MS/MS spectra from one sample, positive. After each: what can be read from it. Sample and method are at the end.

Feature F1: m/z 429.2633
163.111(100) = C11H15O+
205.122(73) = C13H17O2+
225.148(41) = C13H21O3+
181.122(25) = C11H17O2+
145.101(22) = C11H13+
411.214(19)
151.075(19) = C9H11O2+
125.059(17) = C7H9O2+
173.096(16) = C12H13O+
123.080(15) = C8H11O+
207.137(14) = C13H19O2+
121.101(12) = C9H13+
383.220(12) = C24H31O4+ loss of C2H6O
109.101(12) = C8H13+
135.080(12) = C9H11O+
175.112(10) = C12H15O+
139.112(10) = C9H15O+
147.117(10) = C11H15+
149.096(10) = C10H13O+
195.138(9) = C12H19O2+
95.049(9) = C6H7O+
411.177(9)
189.128(9) = C13H17O+
107.085(8) = C8H11+
213.128(8)
125.096(8) = C8H13O+
365.209(8) = C24H29O3+ loss of C2H8O2
119.085(8) = C9H11+
Interpretation: Ion formula probably C26H37O5+. (p = 0.65). RT 444 s.

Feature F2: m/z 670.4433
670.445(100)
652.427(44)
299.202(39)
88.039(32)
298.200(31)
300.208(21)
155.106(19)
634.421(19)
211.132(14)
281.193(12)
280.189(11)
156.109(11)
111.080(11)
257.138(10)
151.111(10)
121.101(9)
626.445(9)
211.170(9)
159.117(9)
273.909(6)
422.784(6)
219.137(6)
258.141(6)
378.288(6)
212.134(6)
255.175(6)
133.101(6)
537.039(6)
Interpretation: Ion formula probably C36H62NO10+. What was isolated is the M+2 isotope of that ion. RT 431 s.

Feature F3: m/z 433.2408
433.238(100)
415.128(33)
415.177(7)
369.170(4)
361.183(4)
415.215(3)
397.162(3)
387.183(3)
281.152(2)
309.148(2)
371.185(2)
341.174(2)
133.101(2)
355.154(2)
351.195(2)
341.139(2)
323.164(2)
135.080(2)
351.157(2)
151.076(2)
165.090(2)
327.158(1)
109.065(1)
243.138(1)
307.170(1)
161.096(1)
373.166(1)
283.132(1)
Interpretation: The ion is C19H38NaO9+. Another ion of the same compound would help confirm this. RT 286 s.

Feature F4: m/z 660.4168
201.112(100) = C10H17O4+
215.127(84) = C11H19O4+
133.086(34) = C6H13O3+
89.059(30) = C4H9O2+
259.153(29) = C13H23O5+
245.137(27) = C12H21O5+
289.163(24) = C14H25O6+
303.180(18) = C15H27O6+
642.741(9)
288.923(7)
87.043(7) = C4H7O2+
258.166(6)
488.837(6)
557.560(6)
258.223(6)
492.171(6)
84.955(6)
168.039(6)
114.107(6)
52.996(6)
101.058(6) = C5H9O2+
269.999(6)
410.190(6)
473.188(6)
105.923(5)
283.039(5)
147.848(5)
Interpretation: C30H62NO14+; most likely C30H58O14 as [M+NH4]+. No structure assigned. This scan alone may not settle the call. (p = 0.90). RT 340 s.

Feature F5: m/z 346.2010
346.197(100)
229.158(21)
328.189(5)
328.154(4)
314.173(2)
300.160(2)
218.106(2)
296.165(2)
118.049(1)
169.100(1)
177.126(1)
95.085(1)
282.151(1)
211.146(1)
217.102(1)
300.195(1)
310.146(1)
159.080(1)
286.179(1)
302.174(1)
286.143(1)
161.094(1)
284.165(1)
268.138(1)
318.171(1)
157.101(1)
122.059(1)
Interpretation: Mass differences fit H2O to 328.189, CH4O to 314.173. Ranked ion formulas (unconfirmed): C20H28NO4+ (51% of fragment height). Top candidate: [M+H]+ of C20H27NO4. If C20H28NO4+: fragment formulas: 328.189 C20H26NO3+, 314.173 C19H24NO3+, 302.174 C18H24NO3+, 300.195 C19H26NO2+, 286.179 C18H24NO2+, 286.143 C17H20NO3+, 229.158 C16H21O+, 211.146 C16H19+, 177.126 C12H17O+, 169.100 C13H13+, 159.080 C11H11O+, 118.049 C4H8NO3+, 95.085 C7H11+. RT 342 s.

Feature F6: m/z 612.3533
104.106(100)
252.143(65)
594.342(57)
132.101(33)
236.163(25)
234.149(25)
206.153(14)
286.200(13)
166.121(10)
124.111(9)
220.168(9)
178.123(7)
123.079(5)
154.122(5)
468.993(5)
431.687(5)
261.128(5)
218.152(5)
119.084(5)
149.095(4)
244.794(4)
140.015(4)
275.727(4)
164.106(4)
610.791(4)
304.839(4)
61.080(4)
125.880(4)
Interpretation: Mass differences fit H2O to 594.342. Fragments with one fitting formula: 154.122 C9H16NO+, 132.101 C6H14NO2+, 104.106 C5H14NO+. Possible markers: 104.106 (choline). RT 369 s.

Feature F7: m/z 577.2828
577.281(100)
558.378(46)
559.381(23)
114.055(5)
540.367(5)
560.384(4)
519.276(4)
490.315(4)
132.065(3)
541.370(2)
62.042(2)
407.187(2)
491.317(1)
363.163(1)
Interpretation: The ion is C25H46NaO13+. Another ion of the same compound would help confirm this. RT 360 s.

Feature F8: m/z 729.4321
135.080(100) = C9H11O+
110.096(85) = C7H12N+
711.417(66) = C40H59N2O9+ loss of H2O
693.412(42)
675.395(38) = C37H57NO10+•
729.441(36)
497.338(27)
172.097(22) = C8H14NO3+
135.116(22) = C10H15+
109.101(21) = C8H13+
258.185(20) = C17H24NO+
107.085(19) = C8H11+
159.117(16) = C12H15+
657.383(16) = C37H55NO9+•
121.101(15) = C9H13+
276.195(15) = C17H26NO2+
145.101(14) = C11H13+
124.112(12) = C8H14N+
237.164(12)
540.326(12) = C29H48O9+•
112.075(12) = C6H10NO+
119.085(12) = C9H11+
235.148(11) = C18H19+
128.070(11) = C6H10NO2+
225.126(10) = C16H17O+
149.096(10) = C10H13O+
209.132(10) = C16H17+
598.349(10) = C38H48NO5+ loss of C2H13NO5
Interpretation: C40H61N2O10+; most likely C40H60N2O10 as [M+H]+. No structure assigned. This scan alone may not settle the call. (p = 0.80). RT 323 s.

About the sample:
Source given for the study: environmental samples
Acquired on: LTQ Orbitrap Elite
Material: seawater or river water, PPL solid-phase extract
Project: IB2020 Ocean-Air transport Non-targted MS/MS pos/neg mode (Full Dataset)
